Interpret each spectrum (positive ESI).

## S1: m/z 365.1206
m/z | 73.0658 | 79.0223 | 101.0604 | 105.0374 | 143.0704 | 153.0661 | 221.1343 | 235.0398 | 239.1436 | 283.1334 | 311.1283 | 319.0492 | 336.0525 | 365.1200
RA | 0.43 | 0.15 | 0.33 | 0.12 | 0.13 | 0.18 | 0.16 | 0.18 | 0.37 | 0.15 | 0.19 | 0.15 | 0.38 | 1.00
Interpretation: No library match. Formula: undetermined. Low-mass fragments fit 101.0604 C5H9O2+, 73.0658 C4H9O+. It comes off at 3.2 min.

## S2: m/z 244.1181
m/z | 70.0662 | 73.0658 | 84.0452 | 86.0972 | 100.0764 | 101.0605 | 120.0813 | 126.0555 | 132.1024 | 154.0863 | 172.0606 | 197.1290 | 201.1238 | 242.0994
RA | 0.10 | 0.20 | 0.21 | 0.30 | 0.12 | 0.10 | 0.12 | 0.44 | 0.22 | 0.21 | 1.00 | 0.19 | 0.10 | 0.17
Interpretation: Tentative composition C11H18NO5+. Another ion of the same compound would help confirm this. It comes off at 3.2 min.
Peak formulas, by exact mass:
  172.0606 C7H10NO4+ (C4H8O lost)
  154.0863 C8H12NO2+ (C3H6O3 lost)
  132.1024 C6H14NO2+
  126.0555 C6H8NO2+
  120.0813 C8H10N+
  101.0605 C5H9O2+
  100.0764 C5H10NO+
  86.0972 C5H12N+
  84.0452 C4H6NO+
  73.0658 C4H9O+
  70.0662 C4H8N+

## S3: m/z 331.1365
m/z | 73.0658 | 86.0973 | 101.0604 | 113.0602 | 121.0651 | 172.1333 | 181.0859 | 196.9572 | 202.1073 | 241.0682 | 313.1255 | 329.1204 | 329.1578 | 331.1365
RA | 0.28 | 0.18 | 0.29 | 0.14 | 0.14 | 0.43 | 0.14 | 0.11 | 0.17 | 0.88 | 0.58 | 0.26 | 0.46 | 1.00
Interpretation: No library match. Formula: undetermined. Low-mass fragments fit 113.0602 C6H9O2+, 101.0604 C5H9O2+, 86.0973 C5H12N+, 73.0658 C4H9O+. Possible markers: 86.0973 (leucine or isoleucine immonium). It comes off at 3.2 min.

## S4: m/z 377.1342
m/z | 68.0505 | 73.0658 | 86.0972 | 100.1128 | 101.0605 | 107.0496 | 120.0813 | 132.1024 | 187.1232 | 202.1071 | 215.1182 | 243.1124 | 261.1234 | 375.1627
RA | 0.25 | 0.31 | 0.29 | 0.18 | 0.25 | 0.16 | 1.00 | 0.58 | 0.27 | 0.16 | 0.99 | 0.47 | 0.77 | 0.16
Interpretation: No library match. Formula candidates: C18H21N2O7+, score 0.60. If right, neutral C18H20N2O7, [M+H]+. Assuming C18H21N2O7+: assigned ions: 261.1234 C14H17N2O3+, 243.1124 C14H15N2O2+, 215.1182 C13H15N2O+, 202.1071 C9H16NO4+, 187.1232 C12H15N2+, 132.1024 C6H14NO2+, 120.0813 C8H10N+, 107.0496 C7H7O+, 101.0605 C5H9O2+, 100.1128 C6H14N+, 86.0972 C5H12N+, 73.0658 C4H9O+, 68.0505 C4H6N+. It comes off at 3.2 min.

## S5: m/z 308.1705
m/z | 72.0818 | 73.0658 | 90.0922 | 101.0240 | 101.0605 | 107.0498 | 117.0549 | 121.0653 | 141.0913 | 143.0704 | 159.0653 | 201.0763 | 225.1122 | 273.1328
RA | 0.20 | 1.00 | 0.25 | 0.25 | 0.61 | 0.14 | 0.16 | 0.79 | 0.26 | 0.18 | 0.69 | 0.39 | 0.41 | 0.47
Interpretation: Tentative composition C13H26NO7+. It comes off at 3.2 min.
Peak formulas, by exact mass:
  273.1328 C13H21O6+ (H2O + NH3 lost)
  225.1122 C12H17O4+ (CH9NO3 lost)
  159.0653 C7H11O4+
  143.0704 C7H11O3+
  141.0913 C8H13O2+
  117.0549 C5H9O3+
  107.0498 C7H7O+
  101.0605 C5H9O2+
  101.0240 C4H5O3+
  73.0658 C4H9O+

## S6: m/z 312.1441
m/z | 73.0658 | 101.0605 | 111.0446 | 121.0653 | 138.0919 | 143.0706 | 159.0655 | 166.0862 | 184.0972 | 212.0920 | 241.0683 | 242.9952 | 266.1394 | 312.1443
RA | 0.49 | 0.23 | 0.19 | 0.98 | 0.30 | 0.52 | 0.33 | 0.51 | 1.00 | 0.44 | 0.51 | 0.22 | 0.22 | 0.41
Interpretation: Tentative composition C15H22NO6+. It comes off at 3.2 min.
Peak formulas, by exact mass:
  312.1443 precursor
  266.1394 C14H20NO4+ (CH2O2 lost)
  212.0920 C10H14NO4+
  184.0972 C9H14NO3+
  166.0862 C9H12NO2+
  159.0655 C7H11O4+
  143.0706 C7H11O3+
  138.0919 C8H12NO+
  111.0446 C6H7O2+
  101.0605 C5H9O2+
  73.0658 C4H9O+

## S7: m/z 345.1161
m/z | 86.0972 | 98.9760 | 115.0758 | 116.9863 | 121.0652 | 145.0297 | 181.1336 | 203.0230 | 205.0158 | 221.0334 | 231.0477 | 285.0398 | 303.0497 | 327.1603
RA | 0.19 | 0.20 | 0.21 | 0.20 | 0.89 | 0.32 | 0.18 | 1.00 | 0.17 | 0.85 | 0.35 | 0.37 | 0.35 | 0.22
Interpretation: Reads as metal adduct ion. It comes off at 3.2 min.

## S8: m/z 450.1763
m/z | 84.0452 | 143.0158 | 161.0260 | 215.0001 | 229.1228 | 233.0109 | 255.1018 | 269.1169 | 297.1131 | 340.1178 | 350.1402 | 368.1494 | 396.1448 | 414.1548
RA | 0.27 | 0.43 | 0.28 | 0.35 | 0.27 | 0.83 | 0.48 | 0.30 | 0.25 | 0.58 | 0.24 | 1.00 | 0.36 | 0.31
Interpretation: C22H28NO9+; most likely C22H27NO9 as [M+H]+. No structure assigned. It comes off at 3.2 min.
Peak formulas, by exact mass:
  414.1548 C22H24NO7+ (2 H2O lost)
  396.1448 C22H22NO6+ (3 H2O lost)
  368.1494 C21H22NO5+ (CH6O4 lost)
  350.1402 C21H20NO4+
  340.1178 C19H18NO5+
  297.1131 C18H17O4+
  269.1169 C17H17O3+
  255.1018 C16H15O3+
  229.1228 C15H17O2+
  84.0452 C4H6NO+

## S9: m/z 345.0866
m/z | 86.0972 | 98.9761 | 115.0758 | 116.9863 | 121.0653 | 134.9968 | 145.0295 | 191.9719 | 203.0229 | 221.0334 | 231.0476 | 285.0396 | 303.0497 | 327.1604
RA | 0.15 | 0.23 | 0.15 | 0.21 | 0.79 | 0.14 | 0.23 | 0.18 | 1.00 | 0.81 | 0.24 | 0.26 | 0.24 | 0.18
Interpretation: Reads as metal adduct ion. It comes off at 3.2 min.

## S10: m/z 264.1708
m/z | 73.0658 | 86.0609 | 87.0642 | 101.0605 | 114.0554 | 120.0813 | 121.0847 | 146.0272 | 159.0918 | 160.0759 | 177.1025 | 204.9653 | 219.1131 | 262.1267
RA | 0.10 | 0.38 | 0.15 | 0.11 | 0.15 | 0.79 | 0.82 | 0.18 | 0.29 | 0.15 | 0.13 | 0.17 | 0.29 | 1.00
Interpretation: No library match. Formula: undetermined. Neutral losses: C2H7N to 219.1131. Low-mass fragments fit 159.0918 C10H11N2+, 120.0813 C8H10N+, 114.0554 C5H8NO2+, 101.0605 C5H9O2+, 86.0609 C4H8NO+, 73.0658 C4H9O+. Possible markers: 159.0918 (tryptophan immonium), 120.0813 (phenylalanine immonium). It comes off at 3.2 min.

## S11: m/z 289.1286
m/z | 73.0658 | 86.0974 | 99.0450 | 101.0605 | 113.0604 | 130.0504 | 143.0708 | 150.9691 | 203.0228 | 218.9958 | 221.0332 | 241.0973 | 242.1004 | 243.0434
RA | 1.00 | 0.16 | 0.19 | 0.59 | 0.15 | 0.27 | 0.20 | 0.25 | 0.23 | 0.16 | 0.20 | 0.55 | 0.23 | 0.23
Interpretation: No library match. Formula: undetermined. Neutral losses: C6H10O4 to 143.0708. Low-mass fragments fit 143.0708 C7H11O3+, 130.0504 C5H8NO3+, 113.0604 C6H9O2+, 101.0605 C5H9O2+, 99.0450 C5H7O2+, 86.0974 C5H12N+, 73.0658 C4H9O+. Possible markers: 86.0974 (leucine or isoleucine immonium). It comes off at 3.2 min.

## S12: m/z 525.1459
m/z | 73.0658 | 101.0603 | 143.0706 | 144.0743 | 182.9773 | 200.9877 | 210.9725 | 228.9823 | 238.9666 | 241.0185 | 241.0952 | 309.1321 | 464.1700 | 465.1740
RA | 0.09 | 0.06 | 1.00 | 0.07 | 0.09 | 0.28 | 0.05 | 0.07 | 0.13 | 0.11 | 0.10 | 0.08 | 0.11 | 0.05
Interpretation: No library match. Formula: undetermined. Low-mass fragments fit 101.0603 C5H9O2+, 73.0658 C4H9O+. It comes off at 3.2 min.

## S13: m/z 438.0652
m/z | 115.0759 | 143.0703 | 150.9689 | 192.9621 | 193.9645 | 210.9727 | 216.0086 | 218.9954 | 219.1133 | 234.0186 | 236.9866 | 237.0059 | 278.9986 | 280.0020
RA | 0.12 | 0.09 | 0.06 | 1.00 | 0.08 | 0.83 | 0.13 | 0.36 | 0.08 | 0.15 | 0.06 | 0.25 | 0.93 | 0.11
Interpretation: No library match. Formula: undetermined. Low-mass fragments fit 115.0759 C6H11O2+. It comes off at 3.2 min.

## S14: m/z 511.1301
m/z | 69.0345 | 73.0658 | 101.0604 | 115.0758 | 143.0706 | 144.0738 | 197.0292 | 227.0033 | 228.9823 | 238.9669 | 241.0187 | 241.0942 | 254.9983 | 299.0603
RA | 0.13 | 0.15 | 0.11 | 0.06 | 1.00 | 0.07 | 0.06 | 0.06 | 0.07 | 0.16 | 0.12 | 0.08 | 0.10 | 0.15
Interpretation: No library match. Formula candidates: C20H23N4O12+, score 0.36. Low-mass fragments fit 115.0758 C6H11O2+, 101.0604 C5H9O2+, 73.0658 C4H9O+, 69.0345 C4H5O+. It comes off at 3.2 min.

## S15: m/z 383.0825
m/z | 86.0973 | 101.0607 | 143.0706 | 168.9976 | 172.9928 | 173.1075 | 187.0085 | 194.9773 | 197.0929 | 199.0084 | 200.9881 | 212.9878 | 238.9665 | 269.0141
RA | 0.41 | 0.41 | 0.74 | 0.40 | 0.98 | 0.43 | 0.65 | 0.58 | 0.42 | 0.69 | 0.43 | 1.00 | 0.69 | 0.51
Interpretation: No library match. Formula: undetermined. Low-mass fragments fit 173.1075 C11H13N2+, 101.0607 C5H9O2+, 86.0973 C5H12N+. Possible markers: 86.0973 (leucine or isoleucine immonium). It comes off at 3.2 min.

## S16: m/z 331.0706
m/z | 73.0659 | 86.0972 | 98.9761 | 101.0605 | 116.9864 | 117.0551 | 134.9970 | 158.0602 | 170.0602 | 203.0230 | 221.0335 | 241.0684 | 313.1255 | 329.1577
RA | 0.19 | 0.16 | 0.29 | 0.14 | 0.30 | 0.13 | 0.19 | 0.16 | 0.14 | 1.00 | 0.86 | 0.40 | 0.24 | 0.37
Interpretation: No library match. Formula: undetermined. Low-mass fragments fit 117.0551 C5H9O3+, 101.0605 C5H9O2+, 86.0972 C5H12N+, 73.0659 C4H9O+. Possible markers: 86.0972 (leucine or isoleucine immonium). It comes off at 3.2 min.

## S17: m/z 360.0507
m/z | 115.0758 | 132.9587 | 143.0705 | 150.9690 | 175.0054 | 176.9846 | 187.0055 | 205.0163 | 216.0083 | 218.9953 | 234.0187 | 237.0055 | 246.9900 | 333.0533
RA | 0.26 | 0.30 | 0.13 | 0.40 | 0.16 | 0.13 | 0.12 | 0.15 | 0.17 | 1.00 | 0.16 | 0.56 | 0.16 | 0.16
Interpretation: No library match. Formula: undetermined. Low-mass fragments fit 115.0758 C6H11O2+. It comes off at 3.2 min.

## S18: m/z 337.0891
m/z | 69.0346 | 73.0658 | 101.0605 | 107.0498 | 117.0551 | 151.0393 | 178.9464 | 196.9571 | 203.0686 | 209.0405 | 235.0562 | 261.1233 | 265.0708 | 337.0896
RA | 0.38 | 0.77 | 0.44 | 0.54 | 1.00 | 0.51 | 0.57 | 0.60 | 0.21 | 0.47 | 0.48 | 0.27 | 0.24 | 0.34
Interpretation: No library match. Formula: undetermined. Low-mass fragments fit 117.0551 C5H9O3+, 107.0498 C7H7O+, 101.0605 C5H9O2+, 73.0658 C4H9O+, 69.0346 C4H5O+. It comes off at 3.2 min.

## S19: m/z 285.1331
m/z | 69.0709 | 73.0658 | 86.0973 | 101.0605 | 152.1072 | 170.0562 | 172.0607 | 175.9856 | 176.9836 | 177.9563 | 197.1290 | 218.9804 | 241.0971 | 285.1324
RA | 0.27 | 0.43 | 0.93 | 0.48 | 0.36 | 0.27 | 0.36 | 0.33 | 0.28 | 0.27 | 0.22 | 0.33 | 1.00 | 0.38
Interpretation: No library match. Formula: undetermined. Low-mass fragments fit 101.0605 C5H9O2+, 86.0973 C5H12N+, 73.0658 C4H9O+, 69.0709 C5H9+. Possible markers: 86.0973 (leucine or isoleucine immonium). It comes off at 3.2 min.

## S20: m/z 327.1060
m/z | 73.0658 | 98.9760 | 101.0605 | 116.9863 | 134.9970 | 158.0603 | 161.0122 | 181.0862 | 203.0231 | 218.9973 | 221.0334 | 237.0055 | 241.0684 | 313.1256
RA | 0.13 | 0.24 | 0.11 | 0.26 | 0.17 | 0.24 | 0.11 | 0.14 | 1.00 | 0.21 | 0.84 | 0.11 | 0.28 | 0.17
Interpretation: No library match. Formula: undetermined. Low-mass fragments fit 101.0605 C5H9O2+, 73.0658 C4H9O+. It comes off at 3.2 min.

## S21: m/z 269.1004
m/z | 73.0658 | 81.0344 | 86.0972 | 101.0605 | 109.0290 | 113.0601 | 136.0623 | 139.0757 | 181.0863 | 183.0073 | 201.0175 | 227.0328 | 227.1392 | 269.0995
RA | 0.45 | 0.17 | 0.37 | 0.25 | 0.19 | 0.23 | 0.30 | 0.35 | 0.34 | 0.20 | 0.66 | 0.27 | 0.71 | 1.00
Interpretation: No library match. Formula: undetermined. Low-mass fragments fit 113.0601 C6H9O2+, 101.0605 C5H9O2+, 86.0972 C5H12N+, 81.0344 C5H5O+, 73.0658 C4H9O+. Possible markers: 86.0972 (leucine or isoleucine immonium). It comes off at 3.2 min.

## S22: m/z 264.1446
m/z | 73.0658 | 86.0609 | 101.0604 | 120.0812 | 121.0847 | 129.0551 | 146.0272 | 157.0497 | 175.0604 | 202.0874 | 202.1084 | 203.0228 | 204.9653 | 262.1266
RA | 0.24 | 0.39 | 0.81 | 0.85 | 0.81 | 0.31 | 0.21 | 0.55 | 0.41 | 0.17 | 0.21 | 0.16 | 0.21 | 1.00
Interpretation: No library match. Formula: undetermined. Low-mass fragments fit 129.0551 C6H9O3+, 101.0604 C5H9O2+, 86.0609 C4H8NO+, 73.0658 C4H9O+. It comes off at 3.3 min.

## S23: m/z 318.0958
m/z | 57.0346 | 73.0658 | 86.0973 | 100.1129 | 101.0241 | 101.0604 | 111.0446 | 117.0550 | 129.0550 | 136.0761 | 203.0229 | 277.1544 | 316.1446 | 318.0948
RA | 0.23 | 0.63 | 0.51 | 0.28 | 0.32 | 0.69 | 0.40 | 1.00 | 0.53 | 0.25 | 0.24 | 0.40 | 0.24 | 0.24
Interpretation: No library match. Formula candidates: C16H16NO6+, score 0.24. Low-mass fragments fit 136.0761 C8H10NO+, 129.0550 C6H9O3+, 117.0550 C5H9O3+, 111.0446 C6H7O2+, 101.0604 C5H9O2+, 101.0241 C4H5O3+, 100.1129 C6H14N+, 86.0973 C5H12N+, 73.0658 C4H9O+. Possible markers: 136.0761 (tyrosine immonium), 86.0973 (leucine or isoleucine immonium). It comes off at 3.3 min.

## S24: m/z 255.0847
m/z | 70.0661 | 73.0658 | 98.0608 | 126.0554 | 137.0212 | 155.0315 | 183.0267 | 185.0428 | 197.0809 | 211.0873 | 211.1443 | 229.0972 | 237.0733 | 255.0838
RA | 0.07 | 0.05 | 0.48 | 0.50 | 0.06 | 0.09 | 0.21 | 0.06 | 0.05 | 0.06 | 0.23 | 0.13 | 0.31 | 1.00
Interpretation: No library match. Formula: undetermined. Low-mass fragments fit 126.0554 C6H8NO2+, 98.0608 C5H8NO+, 73.0658 C4H9O+, 70.0661 C4H8N+. It comes off at 3.3 min.

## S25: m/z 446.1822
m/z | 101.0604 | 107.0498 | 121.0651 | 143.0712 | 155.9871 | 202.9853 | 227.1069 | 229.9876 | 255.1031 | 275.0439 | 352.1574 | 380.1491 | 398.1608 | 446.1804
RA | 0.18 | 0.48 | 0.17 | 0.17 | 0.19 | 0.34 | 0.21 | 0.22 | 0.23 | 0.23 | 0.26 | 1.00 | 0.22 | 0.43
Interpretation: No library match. Formula: undetermined. Low-mass fragments fit 143.0712 C7H11O3+, 107.0498 C7H7O+, 101.0604 C5H9O2+. It comes off at 3.3 min.

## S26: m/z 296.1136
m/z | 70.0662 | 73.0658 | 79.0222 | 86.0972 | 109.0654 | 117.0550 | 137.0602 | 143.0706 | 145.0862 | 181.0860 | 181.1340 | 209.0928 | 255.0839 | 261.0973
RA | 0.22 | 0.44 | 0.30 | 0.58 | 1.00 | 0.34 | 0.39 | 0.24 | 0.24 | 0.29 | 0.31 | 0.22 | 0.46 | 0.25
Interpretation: Tentative composition C14H18NO6+. The call may need more than this one scan. It comes off at 3.3 min.
Peak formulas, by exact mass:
  181.0860 C10H13O3+
  145.0862 C7H13O3+
  143.0706 C7H11O3+
  137.0602 C8H9O2+
  117.0550 C5H9O3+
  109.0654 C7H9O+
  86.0972 C5H12N+
  73.0658 C4H9O+
  70.0662 C4H8N+

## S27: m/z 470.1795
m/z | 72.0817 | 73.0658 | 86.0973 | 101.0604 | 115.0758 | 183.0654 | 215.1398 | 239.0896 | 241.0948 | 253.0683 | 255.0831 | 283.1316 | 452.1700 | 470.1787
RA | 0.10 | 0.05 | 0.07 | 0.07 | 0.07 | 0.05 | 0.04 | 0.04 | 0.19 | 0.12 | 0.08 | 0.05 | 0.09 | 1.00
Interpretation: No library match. Formula: undetermined. Neutral losses: H2O to 452.1700. Low-mass fragments fit 115.0758 C6H11O2+, 101.0604 C5H9O2+, 86.0973 C5H12N+, 73.0658 C4H9O+, 72.0817 C4H10N+. Possible markers: 86.0973 (leucine or isoleucine immonium). It comes off at 3.3 min.

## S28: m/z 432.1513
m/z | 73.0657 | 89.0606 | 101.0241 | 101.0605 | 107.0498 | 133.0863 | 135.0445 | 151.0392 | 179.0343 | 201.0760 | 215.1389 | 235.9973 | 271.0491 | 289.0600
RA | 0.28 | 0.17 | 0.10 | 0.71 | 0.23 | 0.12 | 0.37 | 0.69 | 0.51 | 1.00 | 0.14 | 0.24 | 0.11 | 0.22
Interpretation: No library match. Formula: undetermined. Low-mass fragments fit 133.0863 C6H13O3+, 107.0498 C7H7O+, 101.0605 C5H9O2+, 101.0241 C4H5O3+, 89.0606 C4H9O2+, 73.0657 C4H9O+. Possible markers: 89.0606 (polyethylene glycol unit). It comes off at 3.3 min.

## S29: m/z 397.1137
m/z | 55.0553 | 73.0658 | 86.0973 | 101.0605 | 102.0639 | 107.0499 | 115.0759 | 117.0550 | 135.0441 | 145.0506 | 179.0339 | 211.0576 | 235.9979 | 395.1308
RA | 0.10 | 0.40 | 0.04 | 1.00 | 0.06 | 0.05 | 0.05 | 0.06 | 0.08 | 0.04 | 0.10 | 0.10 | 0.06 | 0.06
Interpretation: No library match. Formula: undetermined. Low-mass fragments fit 117.0550 C5H9O3+, 101.0605 C5H9O2+, 73.0658 C4H9O+. It comes off at 3.3 min.

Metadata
Organism or sample type: Fusarium fujikuroi
MS platform: Q Exactive
Study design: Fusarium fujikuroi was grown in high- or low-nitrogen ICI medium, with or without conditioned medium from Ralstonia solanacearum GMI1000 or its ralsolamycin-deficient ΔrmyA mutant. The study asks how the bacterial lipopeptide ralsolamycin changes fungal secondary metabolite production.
Material: culture extract
Medium: low-nitrogen ICI medium (6 mM NH4NO3)
Treatment: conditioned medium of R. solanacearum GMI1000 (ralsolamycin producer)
Title: Fusarium
Accession: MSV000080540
